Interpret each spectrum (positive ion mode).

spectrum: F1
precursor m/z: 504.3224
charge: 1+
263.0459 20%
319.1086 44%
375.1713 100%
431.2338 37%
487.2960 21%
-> [M+NH4]+ of C29H43O4P; best candidate, uncertain: CC(C)(C)c1cc2c(c(C(C)(C)C)c1)OP(=O)(O)Oc1c(cc(C(C)(C)C)cc1C(C)(C)C)C2. (p = 0.63). It comes off at 5.7 min.
Chance of each structure for C29H43O4P [M+NH4]+: CC(C)(C)c1cc2c(c(C(C)(C)C)c1)OP(=O)(O)Oc1c(cc(C(C)(C)C)cc1C(C)(C)C)C2 (63%) | none of these (37%)
Assigned peaks: 487.2960 = C29H44O4P+ | 431.2338 = C25H36O4P+ | 375.1713 = C21H28O4P+ | 319.1086 = C17H20O4P+ | 263.0459 = C13H12O4P+

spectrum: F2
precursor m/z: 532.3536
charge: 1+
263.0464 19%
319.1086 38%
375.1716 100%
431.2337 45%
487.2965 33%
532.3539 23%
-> Formula candidates: C31H51NO4P+ (87% of fragment height). Mass differences fit C2H7N to 487.2965. It comes off at 5.7 min.

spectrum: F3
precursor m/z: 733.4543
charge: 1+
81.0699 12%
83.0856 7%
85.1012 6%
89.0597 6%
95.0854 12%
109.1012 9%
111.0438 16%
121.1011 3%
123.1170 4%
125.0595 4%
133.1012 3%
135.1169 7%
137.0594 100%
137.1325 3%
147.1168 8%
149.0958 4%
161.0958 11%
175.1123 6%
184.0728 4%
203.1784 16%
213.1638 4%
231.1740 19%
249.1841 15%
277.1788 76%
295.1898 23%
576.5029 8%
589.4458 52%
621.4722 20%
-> Formula candidates: C41H65O11+ (94% of fragment height); C40H66N2O8P+ (100% of fragment height). By mass alone: 147.1168 C11H15+, 135.1169 C10H15+, 111.0438 C6H7O2+, 109.1012 C8H13+, 95.0854 C7H11+, 89.0597 C4H9O2+, 85.1012 C6H13+, 83.0856 C6H11+, 81.0699 C6H9+. It comes off at 5.7 min.

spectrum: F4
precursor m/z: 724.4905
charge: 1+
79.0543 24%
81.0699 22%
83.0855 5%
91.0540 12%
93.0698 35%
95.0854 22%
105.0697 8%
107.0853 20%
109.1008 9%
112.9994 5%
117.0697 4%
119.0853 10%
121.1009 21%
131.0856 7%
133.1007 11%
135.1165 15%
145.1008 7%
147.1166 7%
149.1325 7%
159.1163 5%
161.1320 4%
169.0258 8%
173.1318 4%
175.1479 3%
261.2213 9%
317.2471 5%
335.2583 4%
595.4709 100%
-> Tentative composition C38H72NNaO8P+. This ion alone may not settle the call. (p = 0.87). It comes off at 5.7 min.
Assigned peaks: 335.2583 = C21H35O3+ | 317.2471 = C21H33O2+ | 261.2213 = C18H29O+ | 161.1320 = C12H17+ | 159.1163 = C12H15+ | 149.1325 = C11H17+ | 147.1166 = C11H15+ | 145.1008 = C11H13+ | 135.1165 = C10H15+ | 133.1007 = C10H13+ | 131.0856 = C10H11+ | 121.1009 = C9H13+ | 119.0853 = C9H11+ | 117.0697 = C9H9+ | 109.1008 = C8H13+ | 107.0853 = C8H11+ | 105.0697 = C8H9+ | 95.0854 = C7H11+ | 93.0698 = C7H9+ | 91.0540 = C7H7+ | 83.0855 = C6H11+ | 81.0699 = C6H9+ | 79.0543 = C6H7+

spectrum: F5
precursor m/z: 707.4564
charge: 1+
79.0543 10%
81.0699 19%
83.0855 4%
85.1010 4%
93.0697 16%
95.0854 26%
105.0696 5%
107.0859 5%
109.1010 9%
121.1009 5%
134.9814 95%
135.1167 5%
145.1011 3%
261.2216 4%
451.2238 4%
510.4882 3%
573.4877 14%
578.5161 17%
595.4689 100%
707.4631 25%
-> By mass alone: 135.1167 C10H15+, 121.1009 C9H13+, 109.1010 C8H13+, 107.0859 C8H11+, 95.0854 C7H11+, 93.0697 C7H9+, 81.0699 C6H9+, 79.0543 C6H7+. It comes off at 5.7 min.

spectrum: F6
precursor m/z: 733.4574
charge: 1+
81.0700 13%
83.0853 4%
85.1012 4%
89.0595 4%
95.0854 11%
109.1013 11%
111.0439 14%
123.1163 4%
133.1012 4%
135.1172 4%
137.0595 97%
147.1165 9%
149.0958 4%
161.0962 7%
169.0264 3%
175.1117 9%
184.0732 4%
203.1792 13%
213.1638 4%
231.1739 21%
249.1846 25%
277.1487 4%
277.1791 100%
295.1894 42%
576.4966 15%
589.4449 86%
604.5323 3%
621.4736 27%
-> By mass alone: 147.1165 C11H15+, 111.0439 C6H7O2+, 109.1013 C8H13+, 95.0854 C7H11+, 81.0700 C6H9+. It comes off at 5.8 min.

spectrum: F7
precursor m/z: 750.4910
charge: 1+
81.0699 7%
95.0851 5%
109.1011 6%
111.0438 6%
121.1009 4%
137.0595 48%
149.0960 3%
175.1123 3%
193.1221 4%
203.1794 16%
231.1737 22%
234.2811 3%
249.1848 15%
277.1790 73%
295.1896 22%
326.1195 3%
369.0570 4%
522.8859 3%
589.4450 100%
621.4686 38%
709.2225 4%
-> Formula candidates: C43H69NNaO8+ (92% of fragment height). By mass alone: 111.0438 C6H7O2+, 109.1011 C8H13+, 81.0699 C6H9+. It comes off at 5.8 min.

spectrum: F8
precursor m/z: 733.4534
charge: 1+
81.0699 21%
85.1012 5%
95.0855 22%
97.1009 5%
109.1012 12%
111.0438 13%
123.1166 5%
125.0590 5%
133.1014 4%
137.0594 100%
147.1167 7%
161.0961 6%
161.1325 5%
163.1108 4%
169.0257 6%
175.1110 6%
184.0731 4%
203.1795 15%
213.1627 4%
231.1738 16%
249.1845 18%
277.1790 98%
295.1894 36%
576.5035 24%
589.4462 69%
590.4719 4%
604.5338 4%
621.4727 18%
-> Formula candidates: C41H65O11+ (92% of fragment height). By mass alone: 147.1167 C11H15+, 111.0438 C6H7O2+, 109.1012 C8H13+, 95.0855 C7H11+, 85.1012 C6H13+, 81.0699 C6H9+. It comes off at 5.8 min.

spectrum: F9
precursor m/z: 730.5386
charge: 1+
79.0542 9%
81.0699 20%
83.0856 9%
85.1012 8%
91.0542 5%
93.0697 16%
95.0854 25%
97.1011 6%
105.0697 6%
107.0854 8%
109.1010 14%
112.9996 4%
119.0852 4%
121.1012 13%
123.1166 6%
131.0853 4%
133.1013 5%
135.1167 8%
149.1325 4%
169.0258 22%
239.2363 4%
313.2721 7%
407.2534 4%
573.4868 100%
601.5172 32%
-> Ion C40H77NO8P+, likely [M+NH4]+ of C40H73O8P; structure open. (p = 0.95). It comes off at 5.8 min.
Chance of each structure for C40H73O8P [M+NH4]+: CCC=CCC=CCC=CCCCCCCCCCC(=O)OC(COC(=O)CCCCCCCCCCCCCCC)COP(=O)(O)OC (10%) | CCC=CCC=CCC=CCCCCCCCC(=O)OC(COC(=O)CCCCCCCCCCCCCCC)COP(=O)(O)OCCC (in silico) (5%) | CCC=CCC=CCC=CCCCCCCCC(=O)OC(COC(=O)CCCCCCCCCCCCCCCCC)COP(=O)(O)OC (4%) | none of these (81%)
Assigned peaks: 601.5172 = C39H69O4+ | 573.4868 = C37H65O4+ | 313.2721 = C19H37O3+ | 239.2363 = C16H31O+ | 169.0258 = C4H10O5P+ | 135.1167 = C10H15+ | 133.1013 = C10H13+ | 123.1166 = C9H15+ | 121.1012 = C9H13+ | 119.0852 = C9H11+ | 112.9996 = CH6O4P+ | 109.1010 = C8H13+ | 107.0854 = C8H11+ | 105.0697 = C8H9+ | 97.1011 = C7H13+ | 95.0854 = C7H11+ | 93.0697 = C7H9+ | 91.0542 = C7H7+ | 85.1012 = C6H13+ | 83.0856 = C6H11+ | 81.0699 = C6H9+ | 79.0542 = C6H7+

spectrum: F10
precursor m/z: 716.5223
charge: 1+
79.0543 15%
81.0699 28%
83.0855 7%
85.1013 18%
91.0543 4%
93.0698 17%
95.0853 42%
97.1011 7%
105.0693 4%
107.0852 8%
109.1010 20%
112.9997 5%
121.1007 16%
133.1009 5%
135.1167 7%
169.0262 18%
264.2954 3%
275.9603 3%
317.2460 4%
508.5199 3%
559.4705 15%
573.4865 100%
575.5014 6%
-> Ion C39H75NO8P+, likely [M+NH4]+ of C39H71O8P; structure open. (p = 0.97). It comes off at 5.8 min.
Chance of each structure for C39H71O8P [M+NH4]+: CCC=CCC=CCC=CCCCCCCCC(=O)OC(COC(=O)CCCCCCCCCCCCCCC)COP(=O)(O)OCC (30%) | CCC=CCC=CCC=CCCCCCCCCCC(=O)OC(COC(=O)CCCCCCCCCCCCC)COP(=O)(O)OCC (5%) | CCC=CCC=CCC=CCCCCCCCC(=O)OCC(COP(=O)(O)OCC)OC(=O)CCCCCCCCCCCCCCC (in silico) (4%) | none of these (61%)
Assigned peaks: 575.5014 = C37H67O4+ | 573.4865 = C37H65O4+ | 559.4705 = C36H63O4+ | 169.0262 = C4H10O5P+ | 135.1167 = C10H15+ | 133.1009 = C10H13+ | 121.1007 = C9H13+ | 112.9997 = CH6O4P+ | 109.1010 = C8H13+ | 107.0852 = C8H11+ | 97.1011 = C7H13+ | 95.0853 = C7H11+ | 93.0698 = C7H9+ | 85.1013 = C6H13+ | 83.0855 = C6H11+ | 81.0699 = C6H9+ | 79.0543 = C6H7+

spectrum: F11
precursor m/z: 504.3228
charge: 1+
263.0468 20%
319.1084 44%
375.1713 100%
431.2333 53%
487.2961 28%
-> [M+NH4]+ of C29H43O4P; best candidate, uncertain: CC(C)(C)c1cc2c(c(C(C)(C)C)c1)OP(=O)(O)Oc1c(cc(C(C)(C)C)cc1C(C)(C)C)C2. (p = 0.63). It comes off at 5.8 min.
Chance of each structure for C29H43O4P [M+NH4]+: CC(C)(C)c1cc2c(c(C(C)(C)C)c1)OP(=O)(O)Oc1c(cc(C(C)(C)C)cc1C(C)(C)C)C2 (63%) | none of these (37%)
Assigned peaks: 487.2961 = C29H44O4P+ | 431.2333 = C25H36O4P+ | 375.1713 = C21H28O4P+ | 319.1084 = C17H20O4P+ | 263.0468 = C13H12O4P+

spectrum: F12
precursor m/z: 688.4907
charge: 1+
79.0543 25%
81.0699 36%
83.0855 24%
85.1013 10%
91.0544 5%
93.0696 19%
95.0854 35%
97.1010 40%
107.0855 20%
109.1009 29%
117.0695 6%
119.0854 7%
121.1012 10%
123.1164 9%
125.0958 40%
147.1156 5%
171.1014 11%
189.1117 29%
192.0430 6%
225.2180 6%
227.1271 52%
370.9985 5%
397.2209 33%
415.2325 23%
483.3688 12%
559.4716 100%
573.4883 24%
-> Tentative composition C37H71NO8P+. A better scan would help confirm this. (p = 0.88). It comes off at 5.9 min.
Assigned peaks: 559.4716 = C36H63O4+ | 227.1271 = C12H19O4+ | 189.1117 = C9H17O4+ | 171.1014 = C9H15O3+ | 147.1156 = C11H15+ | 125.0958 = C8H13O+ | 123.1164 = C9H15+ | 121.1012 = C9H13+ | 119.0854 = C9H11+ | 117.0695 = C9H9+ | 109.1009 = C8H13+ | 107.0855 = C8H11+ | 97.1010 = C7H13+ | 95.0854 = C7H11+ | 93.0696 = C7H9+ | 91.0544 = C7H7+ | 85.1013 = C6H13+ | 83.0855 = C6H11+ | 81.0699 = C6H9+ | 79.0543 = C6H7+

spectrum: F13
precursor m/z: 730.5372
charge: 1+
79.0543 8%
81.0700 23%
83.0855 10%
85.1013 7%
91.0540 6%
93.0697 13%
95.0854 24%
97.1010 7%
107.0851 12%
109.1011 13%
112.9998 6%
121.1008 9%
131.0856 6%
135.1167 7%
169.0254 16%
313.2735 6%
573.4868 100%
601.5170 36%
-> Ion C40H77NO8P+, likely [M+NH4]+ of C40H73O8P; structure open. (p = 0.95). It comes off at 5.9 min.
Chance of each structure for C40H73O8P [M+NH4]+: CCC=CCC=CCC=CCCCCCCCCCC(=O)OC(COC(=O)CCCCCCCCCCCCCCC)COP(=O)(O)OC (10%) | CCC=CCC=CCC=CCCCCCCCC(=O)OC(COC(=O)CCCCCCCCCCCCCCC)COP(=O)(O)OCCC (in silico) (5%) | CCC=CCC=CCC=CCCCCCCCC(=O)OC(COC(=O)CCCCCCCCCCCCCCCCC)COP(=O)(O)OC (4%) | none of these (81%)
Assigned peaks: 601.5170 = C39H69O4+ | 573.4868 = C37H65O4+ | 313.2735 = C19H37O3+ | 169.0254 = C4H10O5P+ | 135.1167 = C10H15+ | 131.0856 = C10H11+ | 121.1008 = C9H13+ | 112.9998 = CH6O4P+ | 109.1011 = C8H13+ | 107.0851 = C8H11+ | 97.1010 = C7H13+ | 95.0854 = C7H11+ | 93.0697 = C7H9+ | 91.0540 = C7H7+ | 85.1013 = C6H13+ | 83.0855 = C6H11+ | 81.0700 = C6H9+ | 79.0543 = C6H7+

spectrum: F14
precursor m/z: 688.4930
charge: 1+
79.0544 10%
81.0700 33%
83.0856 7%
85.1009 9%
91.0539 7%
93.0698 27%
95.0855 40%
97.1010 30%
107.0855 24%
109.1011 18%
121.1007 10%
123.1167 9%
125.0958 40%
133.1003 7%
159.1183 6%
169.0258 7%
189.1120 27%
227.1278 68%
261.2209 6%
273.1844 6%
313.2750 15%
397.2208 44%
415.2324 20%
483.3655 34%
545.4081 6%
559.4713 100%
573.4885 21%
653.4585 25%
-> Formula candidates: C37H71NO8P+ (95% of fragment height). By mass alone: 133.1003 C10H13+, 125.0958 C8H13O+, 123.1167 C9H15+, 121.1007 C9H13+, 109.1011 C8H13+, 107.0855 C8H11+, 97.1010 C7H13+, 95.0855 C7H11+, 93.0698 C7H9+, 91.0539 C7H7+, 85.1009 C6H13+, 83.0856 C6H11+, 81.0700 C6H9+, 79.0544 C6H7+. It comes off at 5.9 min.

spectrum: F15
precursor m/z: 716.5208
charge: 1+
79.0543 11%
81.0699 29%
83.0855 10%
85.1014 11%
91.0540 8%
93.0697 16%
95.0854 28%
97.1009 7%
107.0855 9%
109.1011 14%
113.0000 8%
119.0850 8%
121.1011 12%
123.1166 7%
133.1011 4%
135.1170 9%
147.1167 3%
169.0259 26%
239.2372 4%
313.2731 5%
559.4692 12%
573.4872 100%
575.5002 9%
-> Ion C39H75NO8P+, likely [M+NH4]+ of C39H71O8P; structure open. (p = 0.97). It comes off at 5.9 min.
Chance of each structure for C39H71O8P [M+NH4]+: CCC=CCC=CCC=CCCCCCCCC(=O)OC(COC(=O)CCCCCCCCCCCCCCC)COP(=O)(O)OCC (30%) | CCC=CCC=CCC=CCCCCCCCCCC(=O)OC(COC(=O)CCCCCCCCCCCCC)COP(=O)(O)OCC (5%) | CCC=CCC=CCC=CCCCCCCCC(=O)OCC(COP(=O)(O)OCC)OC(=O)CCCCCCCCCCCCCCC (in silico) (4%) | none of these (61%)
Assigned peaks: 575.5002 = C37H67O4+ | 573.4872 = C37H65O4+ | 559.4692 = C36H63O4+ | 313.2731 = C19H37O3+ | 169.0259 = C4H10O5P+ | 135.1170 = C10H15+ | 133.1011 = C10H13+ | 123.1166 = C9H15+ | 121.1011 = C9H13+ | 119.0850 = C9H11+ | 113.0000 = CH6O4P+ | 109.1011 = C8H13+ | 107.0855 = C8H11+ | 97.1009 = C7H13+ | 95.0854 = C7H11+ | 93.0697 = C7H9+ | 91.0540 = C7H7+ | 85.1014 = C6H13+ | 83.0855 = C6H11+ | 81.0699 = C6H9+ | 79.0543 = C6H7+

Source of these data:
Sample origin: Cucumis melo and Bacillus subtilis
Acquired on: Q Exactive
Preparation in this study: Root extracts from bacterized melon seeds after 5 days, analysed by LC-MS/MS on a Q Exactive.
Setting: root position: extremo
Material: seed root
Time: 5 days
Genotype: fen knockout
Strain: FZB42
Project: Bacterized roots 3
Repository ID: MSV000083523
